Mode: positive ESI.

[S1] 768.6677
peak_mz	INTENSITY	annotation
109.102	1.23	C8H13+
135.117	1.42	C10H15+
137.131	1.15
149.130	1.88
151.076	8.51	C9H11O2+
163.145	1.58
177.165	1.39	C13H21+
184.073	4.16
189.162	1.21
191.107	6.03	C12H15O2+
191.180	1.11	C14H23+
203.176	1.31
205.122	2.81	C13H17O2+
219.134	1.25
231.214	1.12
259.244	1.04	C19H31+
395.292	1.51	C27H39O2+
409.383	1.19	C30H49+
463.356	1.11	C32H47O2+
465.375	1.67	C32H49O2+
477.437	1.10
491.381	1.44
533.428	2.17
601.488	1.55
615.512	1.04	C43H67O2+
627.530	1.50
751.635	17.21	C53H83O2+ (loss of NH3)
768.669	100.00	C53H86NO2+ (precursor)
Annotation: Tentative composition C53H86NO2+. This scan alone may not settle the call. It comes off at 9.4 min.
Ranked candidates for C53H82O2 [M+NH4]+: plastochromanol 8, CC(C)=CCCC(C)=CCCC(C)=CCCC(C)=CCCC(C)=CCCC(C)=CCCC(C)=CCCC(C)=CCCC1(C)CCc2cc(O)c(C)c(C)c2O1, p=0.21; plastoquinol-9, CC(C)=CCCC(C)=CCCC(C)=CCCC(C)=CCCC(C)=CCCC(C)=CCCC(C)=CCCC(C)=CCCC(C)=CCc1cc(O)c(C)c(C)c1O, p=0.11; none of these, p=0.68

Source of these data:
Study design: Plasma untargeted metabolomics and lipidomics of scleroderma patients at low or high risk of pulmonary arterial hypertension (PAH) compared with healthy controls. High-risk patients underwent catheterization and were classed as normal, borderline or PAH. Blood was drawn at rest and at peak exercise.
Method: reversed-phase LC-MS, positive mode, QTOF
Run type: pooled QC
Study: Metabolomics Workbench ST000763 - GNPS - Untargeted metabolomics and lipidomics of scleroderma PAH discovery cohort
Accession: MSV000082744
